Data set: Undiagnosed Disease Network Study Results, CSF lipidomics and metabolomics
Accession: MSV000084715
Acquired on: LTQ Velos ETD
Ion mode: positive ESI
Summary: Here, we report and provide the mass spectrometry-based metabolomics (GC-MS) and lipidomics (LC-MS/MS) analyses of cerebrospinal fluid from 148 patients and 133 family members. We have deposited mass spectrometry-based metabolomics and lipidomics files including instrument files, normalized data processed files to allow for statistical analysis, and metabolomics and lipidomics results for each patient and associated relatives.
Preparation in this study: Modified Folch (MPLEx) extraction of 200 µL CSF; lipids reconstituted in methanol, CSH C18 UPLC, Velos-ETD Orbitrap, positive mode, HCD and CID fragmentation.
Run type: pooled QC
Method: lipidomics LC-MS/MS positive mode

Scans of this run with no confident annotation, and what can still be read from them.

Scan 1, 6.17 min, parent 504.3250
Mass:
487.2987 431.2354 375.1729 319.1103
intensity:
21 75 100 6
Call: Tentative composition C29H47NO4P+. Confidence 0.59.
Possible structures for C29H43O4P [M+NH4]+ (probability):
CC(C)(C)c1cc2c(c(C(C)(C)C)c1)OP(=O)(O)Oc1c(cc(C(C)(C)C)cc1C(C)(C)C)C2: 0.47
something else: 0.53
Fragment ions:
319.1103: C17H20O4P+ (loss of C12H27N)
375.1729: C21H28O4P+ (loss of C8H19N)
431.2354: C25H36O4P+ (loss of C4H11N)
487.2987: C29H44O4P+ (loss of NH3)

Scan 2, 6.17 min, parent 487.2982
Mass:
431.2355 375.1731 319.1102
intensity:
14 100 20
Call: Tentatively CC(C)(C)c1cc2c(c(C(C)(C)C)c1)OP(=O)(O)Oc1c(cc(C(C)(C)C)cc1C(C)(C)C)C2 (C29H43O4P, [M+H]+). Confidence 0.54.
Possible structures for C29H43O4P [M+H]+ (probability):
CC(C)(C)c1cc2c(c(C(C)(C)C)c1)OP(=O)(O)Oc1c(cc(C(C)(C)C)cc1C(C)(C)C)C2: 0.54
CC(C)(C)c1ccc2c(C(C)(C)C)c1Cc1c(C(C)(C)C)ccc(c1C(C)(C)C)OP(=O)(O)O2: 0.04
COP1(=O)Oc2c(cc(C(C)(C)C)cc2C(C)(C)C)-c2cc(C(C)(C)C)cc(C(C)(C)C)c2O1: 0.04
CC(C)(C)c1cc2c(c(C(C)(C)C)c1)Cc1c(cc(C(C)(C)C)cc1C(C)(C)C)OP(=O)(O)O2: 0.04
something else: 0.34
Fragment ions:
319.1102: C17H20O4P+ (loss of C12H24)
375.1731: C21H28O4P+ (loss of C8H16)
431.2355: C25H36O4P+ (loss of C4H8)

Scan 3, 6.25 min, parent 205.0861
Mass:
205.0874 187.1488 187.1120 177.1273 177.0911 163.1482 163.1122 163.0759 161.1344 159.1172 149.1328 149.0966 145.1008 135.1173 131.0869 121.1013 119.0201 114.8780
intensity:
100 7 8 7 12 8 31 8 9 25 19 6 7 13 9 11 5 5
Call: Tentative composition C12H13O3+. A better scan would help confirm this.

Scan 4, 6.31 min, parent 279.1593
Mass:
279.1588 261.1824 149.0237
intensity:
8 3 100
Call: Tentatively Dibutyl phthalate, CCCCOC(=O)c1ccccc1C(=O)OCCCC or a related isomer (C16H22O4, [M+H]+). Confidence 0.52.
Possible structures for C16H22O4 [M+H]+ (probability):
Dibutyl phthalate, CCCCOC(=O)c1ccccc1C(=O)OCCCC: 0.52
Diisobutyl phthalate, CC(C)COC(=O)c1ccccc1C(=O)OCC(C)C: 0.07
MEHP, CCCCC(CC)COC(=O)c1ccccc1C(=O)O: 0.05
something else: 0.36
Fragment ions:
149.0237: C8H5O3+ (loss of C8H18O)
279.1588: C16H23O4+ (precursor)

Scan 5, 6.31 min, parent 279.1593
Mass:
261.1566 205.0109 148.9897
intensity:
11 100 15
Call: Composition C16H23O4+; not identified further. A better scan would help confirm this. Much of the strong signal is not assigned to this ion.

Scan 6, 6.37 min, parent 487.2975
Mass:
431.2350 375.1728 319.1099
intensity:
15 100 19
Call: Tentatively CC(C)(C)c1cc2c(c(C(C)(C)C)c1)OP(=O)(O)Oc1c(cc(C(C)(C)C)cc1C(C)(C)C)C2 (C29H43O4P, [M+H]+). Confidence 0.53.
Possible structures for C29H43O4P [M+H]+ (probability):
CC(C)(C)c1cc2c(c(C(C)(C)C)c1)OP(=O)(O)Oc1c(cc(C(C)(C)C)cc1C(C)(C)C)C2: 0.53
CC(C)(C)c1ccc2c(C(C)(C)C)c1Cc1c(C(C)(C)C)ccc(c1C(C)(C)C)OP(=O)(O)O2: 0.04
COP1(=O)Oc2c(cc(C(C)(C)C)cc2C(C)(C)C)-c2cc(C(C)(C)C)cc(C(C)(C)C)c2O1: 0.04
CC(C)(C)c1cc2c(c(C(C)(C)C)c1)Cc1c(cc(C(C)(C)C)cc1C(C)(C)C)OP(=O)(O)O2: 0.04
something else: 0.35
Fragment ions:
319.1099: C17H20O4P+ (loss of C12H24)
375.1728: C21H28O4P+ (loss of C8H16)
431.2350: C25H36O4P+ (loss of C4H8)

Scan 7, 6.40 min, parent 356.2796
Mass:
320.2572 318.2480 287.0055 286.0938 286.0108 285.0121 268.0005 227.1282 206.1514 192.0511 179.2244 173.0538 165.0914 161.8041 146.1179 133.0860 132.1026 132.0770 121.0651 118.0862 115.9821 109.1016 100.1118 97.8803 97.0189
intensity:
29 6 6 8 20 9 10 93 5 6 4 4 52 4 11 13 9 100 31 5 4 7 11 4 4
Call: Composition C20H38NO4+; not identified further. Confidence 0.94.
Possible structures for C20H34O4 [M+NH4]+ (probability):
CC(C)(C)CC(C)(C)c1ccc(OCCOCCOCCO)cc1: 0.30
something else: 0.70
Fragment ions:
100.1118: C6H14N+
109.1016: C8H13+
118.0862: C5H12NO2+
121.0651: C8H9O+
132.1026: C6H14NO2+
146.1179: C7H16NO2+
165.0914: C10H13O2+ (loss of C10H25NO2)
227.1282: C12H19O4+ (loss of C8H19N)

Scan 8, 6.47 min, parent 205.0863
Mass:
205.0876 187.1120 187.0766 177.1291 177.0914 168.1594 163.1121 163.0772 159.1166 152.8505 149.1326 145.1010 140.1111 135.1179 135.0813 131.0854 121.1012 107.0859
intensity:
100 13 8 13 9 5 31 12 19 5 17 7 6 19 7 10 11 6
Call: Tentative composition C12H13O3+. A better scan would help confirm this.

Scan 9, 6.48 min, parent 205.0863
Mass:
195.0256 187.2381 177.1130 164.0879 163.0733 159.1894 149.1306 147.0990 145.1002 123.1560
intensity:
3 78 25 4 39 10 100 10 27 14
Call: Composition C12H13O3+; not identified further. A better scan would help confirm this. Much of the strong signal is not assigned to this ion.

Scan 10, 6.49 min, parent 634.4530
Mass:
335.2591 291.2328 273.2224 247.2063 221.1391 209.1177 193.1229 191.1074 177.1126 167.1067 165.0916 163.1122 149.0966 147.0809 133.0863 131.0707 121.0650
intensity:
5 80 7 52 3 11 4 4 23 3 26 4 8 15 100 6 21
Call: Tentatively Nonoxynol-9, CCCCCCCCCc1ccc(OCCOCCOCCOCCOCCOCCOCCOCCOCCO)cc1 (C33H60O10, [M+NH4]+). Class: Phenol ethers. Confidence 0.52.
Possible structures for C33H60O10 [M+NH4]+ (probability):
Nonoxynol-9, CCCCCCCCCc1ccc(OCCOCCOCCOCCOCCOCCOCCOCCOCCO)cc1: 0.52
CCC(C)CCC(CC)c1ccc(OCCOCCOCCOCCOCCOCCOCCOCCOCCO)cc1: 0.07
CCC(C)CC(C)(CC)c1ccc(OCCOCCOCCOCCOCCOCCOCCOCCOCCO)cc1: 0.06
CCCCCCC(C)(C)c1ccc(OCCOCCOCCOCCOCCOCCOCCOCCOCCO)cc1: 0.05
something else: 0.30
Fragment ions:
121.0650: C8H9O+
131.0707: C6H11O3+
133.0863: C6H13O3+
147.0809: C10H11O+
149.0966: C10H13O+
163.1122: C11H15O+
165.0916: C10H13O2+
177.1126: C8H17O4+
191.1074: C12H15O2+
209.1177: C12H17O3+
247.2063: C17H27O+
273.2224: C19H29O+
291.2328: C19H31O2+
335.2591: C21H35O3+

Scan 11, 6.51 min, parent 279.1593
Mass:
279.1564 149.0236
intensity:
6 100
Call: Tentatively Dibutyl phthalate, CCCCOC(=O)c1ccccc1C(=O)OCCCC or a related isomer (C16H22O4, [M+H]+). Confidence 0.52.
Possible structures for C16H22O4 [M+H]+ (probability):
Dibutyl phthalate, CCCCOC(=O)c1ccccc1C(=O)OCCCC: 0.52
Diisobutyl phthalate, CC(C)COC(=O)c1ccccc1C(=O)OCC(C)C: 0.07
MEHP, CCCCC(CC)COC(=O)c1ccccc1C(=O)O: 0.05
something else: 0.36
Fragment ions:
149.0236: C8H5O3+ (loss of C8H18O)
279.1564: C16H23O4+ (precursor)

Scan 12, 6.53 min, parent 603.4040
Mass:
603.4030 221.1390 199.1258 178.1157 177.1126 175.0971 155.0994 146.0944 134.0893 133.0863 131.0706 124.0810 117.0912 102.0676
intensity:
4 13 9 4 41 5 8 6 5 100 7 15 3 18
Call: Low-mass fragments fit 133.0863 C6H13O3+, 131.0706 C6H11O3+.

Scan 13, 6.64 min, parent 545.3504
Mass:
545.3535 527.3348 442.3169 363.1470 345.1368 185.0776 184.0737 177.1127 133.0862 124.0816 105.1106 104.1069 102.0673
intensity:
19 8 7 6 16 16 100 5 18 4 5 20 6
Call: Low-mass fragments fit 133.0862 C6H13O3+, 104.1069 C5H14NO+.

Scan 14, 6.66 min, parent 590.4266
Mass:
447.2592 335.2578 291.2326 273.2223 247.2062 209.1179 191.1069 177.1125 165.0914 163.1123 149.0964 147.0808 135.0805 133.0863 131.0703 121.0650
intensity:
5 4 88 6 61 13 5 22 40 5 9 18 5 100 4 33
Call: Tentatively CCCCCCCCCc1ccc(OCCOCCOCCOCCOCCOCCOCCOCCO)cc1 or a related isomer (C31H56O9, [M+NH4]+). Confidence 0.52.
Possible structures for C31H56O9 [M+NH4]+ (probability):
CCCCCCCCCc1ccc(OCCOCCOCCOCCOCCOCCOCCOCCO)cc1: 0.32
CCCCCCC(C)(C)c1ccc(OCCOCCOCCOCCOCCOCCOCCOCCO)cc1: 0.06
CCC(C)CCC(CC)c1ccc(OCCOCCOCCOCCOCCOCCOCCOCCO)cc1: 0.04
CCCCC(CCCC)c1ccc(OCCOCCOCCOCCOCCOCCOCCOCCO)cc1: 0.04
CCCCCC(C)(CC)c1ccc(OCCOCCOCCOCCOCCOCCOCCOCCO)cc1: 0.03
something else: 0.51
Fragment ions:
121.0650: C8H9O+
135.0805: C9H11O+
147.0808: C10H11O+
149.0964: C10H13O+
163.1123: C11H15O+
165.0914: C10H13O2+
191.1069: C12H15O2+
209.1179: C12H17O3+
247.2062: C17H27O+
273.2223: C19H29O+
291.2326: C19H31O2+
447.2592: C22H39O9+ (loss of C9H21N)

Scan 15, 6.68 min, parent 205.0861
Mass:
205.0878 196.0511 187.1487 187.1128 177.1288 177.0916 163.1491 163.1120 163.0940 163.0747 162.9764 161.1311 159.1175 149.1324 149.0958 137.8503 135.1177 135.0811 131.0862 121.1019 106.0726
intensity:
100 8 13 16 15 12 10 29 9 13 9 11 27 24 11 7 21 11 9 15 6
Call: Tentative composition C12H13O3+. A better scan would help confirm this.

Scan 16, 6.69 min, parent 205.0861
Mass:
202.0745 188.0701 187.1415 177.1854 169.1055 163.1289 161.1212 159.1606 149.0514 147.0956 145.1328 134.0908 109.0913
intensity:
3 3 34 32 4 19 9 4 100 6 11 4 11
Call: Tentative composition C12H13O3+. A better scan would help confirm this. Much of the strong signal is not assigned to this ion.

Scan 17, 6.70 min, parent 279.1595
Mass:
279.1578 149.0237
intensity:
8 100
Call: Tentatively Dibutyl phthalate, CCCCOC(=O)c1ccccc1C(=O)OCCCC or a related isomer (C16H22O4, [M+H]+). Confidence 0.51.
Possible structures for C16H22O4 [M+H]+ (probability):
Dibutyl phthalate, CCCCOC(=O)c1ccccc1C(=O)OCCCC: 0.51
Diisobutyl phthalate, CC(C)COC(=O)c1ccccc1C(=O)OCC(C)C: 0.07
MEHP, CCCCC(CC)COC(=O)c1ccccc1C(=O)O: 0.05
something else: 0.37
Fragment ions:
149.0237: C8H5O3+ (loss of C8H18O)
279.1578: C16H23O4+ (precursor)

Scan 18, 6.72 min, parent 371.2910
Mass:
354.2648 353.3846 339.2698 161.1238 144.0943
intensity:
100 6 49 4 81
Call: Tentative composition C20H39N2O4+. Confidence 0.85.
Fragment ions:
144.0943: C11H12+•
354.2648: C20H36NO4+ (loss of NH3)

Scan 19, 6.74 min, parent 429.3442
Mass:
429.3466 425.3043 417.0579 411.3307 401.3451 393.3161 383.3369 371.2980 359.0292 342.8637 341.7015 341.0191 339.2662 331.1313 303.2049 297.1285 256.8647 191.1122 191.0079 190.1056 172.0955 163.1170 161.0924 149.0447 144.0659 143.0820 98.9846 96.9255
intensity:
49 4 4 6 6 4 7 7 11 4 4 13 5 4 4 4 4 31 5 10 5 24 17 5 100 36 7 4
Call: Low-mass fragments fit 161.0924 C6H13N2O3+, 144.0659 C6H10NO3+, 143.0820 C6H11N2O2+.
